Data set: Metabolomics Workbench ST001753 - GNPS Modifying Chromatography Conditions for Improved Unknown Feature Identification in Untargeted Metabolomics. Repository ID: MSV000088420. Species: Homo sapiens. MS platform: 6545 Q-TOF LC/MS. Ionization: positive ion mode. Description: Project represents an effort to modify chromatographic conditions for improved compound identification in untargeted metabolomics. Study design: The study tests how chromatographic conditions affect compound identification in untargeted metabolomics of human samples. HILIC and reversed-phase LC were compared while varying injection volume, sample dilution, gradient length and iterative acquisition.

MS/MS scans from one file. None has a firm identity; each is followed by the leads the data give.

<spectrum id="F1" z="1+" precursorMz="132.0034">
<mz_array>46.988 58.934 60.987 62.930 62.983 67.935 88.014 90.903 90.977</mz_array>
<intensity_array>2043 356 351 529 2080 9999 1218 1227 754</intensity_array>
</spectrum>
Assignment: Reads as inorganic or metal-containing ion. Estimated probability 0.80.

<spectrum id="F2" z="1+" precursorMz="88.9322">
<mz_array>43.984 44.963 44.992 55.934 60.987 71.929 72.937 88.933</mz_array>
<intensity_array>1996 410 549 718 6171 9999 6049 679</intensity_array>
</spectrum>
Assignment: Reads as inorganic or metal-containing ion. Estimated probability 0.80.

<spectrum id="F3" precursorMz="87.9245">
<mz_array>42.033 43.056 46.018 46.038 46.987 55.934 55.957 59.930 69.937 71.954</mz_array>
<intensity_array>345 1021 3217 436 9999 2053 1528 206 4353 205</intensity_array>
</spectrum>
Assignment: Reads as inorganic or metal-containing ion. Estimated probability 0.80.

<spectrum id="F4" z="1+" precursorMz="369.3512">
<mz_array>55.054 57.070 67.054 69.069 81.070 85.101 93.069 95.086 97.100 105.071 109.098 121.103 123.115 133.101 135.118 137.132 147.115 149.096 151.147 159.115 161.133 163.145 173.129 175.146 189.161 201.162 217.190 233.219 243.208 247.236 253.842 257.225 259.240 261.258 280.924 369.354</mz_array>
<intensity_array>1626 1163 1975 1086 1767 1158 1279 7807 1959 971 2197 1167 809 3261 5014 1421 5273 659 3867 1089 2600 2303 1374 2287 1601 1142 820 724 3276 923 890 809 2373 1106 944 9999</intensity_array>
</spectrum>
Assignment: Small ions: 161.133 C12H17+, 149.096 C10H13O+, 137.132 C10H17+, 133.101 C10H13+, 97.100 C7H13+, 95.086 C7H11+, 85.101 C6H13+, 81.070 C6H9+, 69.069 C5H9+, 67.054 C5H7+, 57.070 C4H9+, 55.054 C4H7+.

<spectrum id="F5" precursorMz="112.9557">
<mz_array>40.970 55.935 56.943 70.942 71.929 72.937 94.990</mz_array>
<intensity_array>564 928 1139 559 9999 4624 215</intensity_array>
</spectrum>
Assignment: Reads as inorganic or metal-containing ion. Estimated probability 0.80.

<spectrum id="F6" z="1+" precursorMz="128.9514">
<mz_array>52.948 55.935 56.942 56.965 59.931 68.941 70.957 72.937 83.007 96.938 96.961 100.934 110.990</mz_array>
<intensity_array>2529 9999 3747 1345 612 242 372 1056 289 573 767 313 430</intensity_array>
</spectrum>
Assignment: Reads as inorganic or metal-containing ion. Estimated probability 0.80.

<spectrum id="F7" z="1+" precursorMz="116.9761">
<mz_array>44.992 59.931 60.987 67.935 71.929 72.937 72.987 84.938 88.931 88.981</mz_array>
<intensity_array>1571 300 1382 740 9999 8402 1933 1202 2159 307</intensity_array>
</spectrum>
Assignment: Reads as inorganic or metal-containing ion. Estimated probability 0.80.

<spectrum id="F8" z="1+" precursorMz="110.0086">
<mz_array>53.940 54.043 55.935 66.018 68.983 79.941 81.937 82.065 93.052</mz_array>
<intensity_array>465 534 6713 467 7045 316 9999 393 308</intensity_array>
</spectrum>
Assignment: Reads as inorganic or metal-containing ion. Estimated probability 0.80.

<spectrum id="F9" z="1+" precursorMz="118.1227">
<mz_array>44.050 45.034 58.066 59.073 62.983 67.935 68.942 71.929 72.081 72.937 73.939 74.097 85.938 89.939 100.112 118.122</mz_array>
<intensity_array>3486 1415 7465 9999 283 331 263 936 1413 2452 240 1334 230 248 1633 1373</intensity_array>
<ann>"C2H6N+ (C4H10O lost)" "C2H5O+ (C4H11N lost)" "C3H8N+ (C3H8O lost)" "" "" "" "" "" "C4H10N+ (C2H6O lost)" "" "" "C4H12N+ (C2H4O lost)" "" "" "C6H14N+ (H2O lost)" "precursor"</ann>
</spectrum>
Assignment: Likely N,N-Diethylethanolamine, CCN(CC)CCO (C6H15NO, [M+H]+). Likely class: Organonitrogen compounds. Estimated probability 0.79.
Chance of each structure for C6H15NO [M+H]+: N,N-Diethylethanolamine, CCN(CC)CCO: 0.79 | not listed: 0.21

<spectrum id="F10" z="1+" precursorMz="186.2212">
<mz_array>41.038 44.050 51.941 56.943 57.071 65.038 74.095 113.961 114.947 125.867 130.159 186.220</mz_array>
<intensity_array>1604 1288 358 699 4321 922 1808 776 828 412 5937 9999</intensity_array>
<ann>"C3H5+" "C2H6N+" "" "" "C4H9+" "" "C4H12N+" "" "" "" "C8H20N+ (C4H8 lost)" "precursor"</ann>
</spectrum>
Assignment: Ion formula probably C12H28N+. This spectrum alone may not be enough to confirm it. Estimated probability 0.83.

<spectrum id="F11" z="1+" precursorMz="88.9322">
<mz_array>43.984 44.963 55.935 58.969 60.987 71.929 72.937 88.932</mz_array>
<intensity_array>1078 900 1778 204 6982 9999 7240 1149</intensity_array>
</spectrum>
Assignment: Reads as inorganic or metal-containing ion. Estimated probability 0.80.

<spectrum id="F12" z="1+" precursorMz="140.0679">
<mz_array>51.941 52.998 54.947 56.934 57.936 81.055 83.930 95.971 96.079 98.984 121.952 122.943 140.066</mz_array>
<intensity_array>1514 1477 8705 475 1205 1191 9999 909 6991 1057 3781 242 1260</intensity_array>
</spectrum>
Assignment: Ion formula probably C5H11NNaO2+. This spectrum alone may not be enough to confirm it. Some main peaks are unassigned, so the spectrum may be mixed.

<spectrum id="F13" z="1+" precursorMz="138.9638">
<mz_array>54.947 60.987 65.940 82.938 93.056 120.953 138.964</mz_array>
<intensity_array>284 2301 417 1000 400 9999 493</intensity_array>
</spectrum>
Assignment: Reads as inorganic or metal-containing ion. Estimated probability 0.80.

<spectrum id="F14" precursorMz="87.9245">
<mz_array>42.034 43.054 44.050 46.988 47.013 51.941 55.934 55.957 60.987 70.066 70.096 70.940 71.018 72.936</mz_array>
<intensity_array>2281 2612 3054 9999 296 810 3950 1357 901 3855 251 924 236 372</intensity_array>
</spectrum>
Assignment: Reads as inorganic or metal-containing ion. Estimated probability 0.80.

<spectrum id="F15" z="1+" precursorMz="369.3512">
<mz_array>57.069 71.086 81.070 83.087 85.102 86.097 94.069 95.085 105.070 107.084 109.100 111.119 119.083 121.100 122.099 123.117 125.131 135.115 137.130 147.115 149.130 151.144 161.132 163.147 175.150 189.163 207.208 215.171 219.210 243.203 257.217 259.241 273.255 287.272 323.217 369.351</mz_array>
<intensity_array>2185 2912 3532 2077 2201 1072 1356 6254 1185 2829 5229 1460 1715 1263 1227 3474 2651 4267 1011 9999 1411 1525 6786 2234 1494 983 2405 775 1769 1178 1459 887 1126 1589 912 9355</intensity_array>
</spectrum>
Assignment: Small ions: 163.147 C12H19+, 161.132 C12H17+, 123.117 C9H15+, 109.100 C8H13+, 95.085 C7H11+, 86.097 C5H12N+, 85.102 C6H13+, 81.070 C6H9+, 71.086 C5H11+, 57.069 C4H9+.
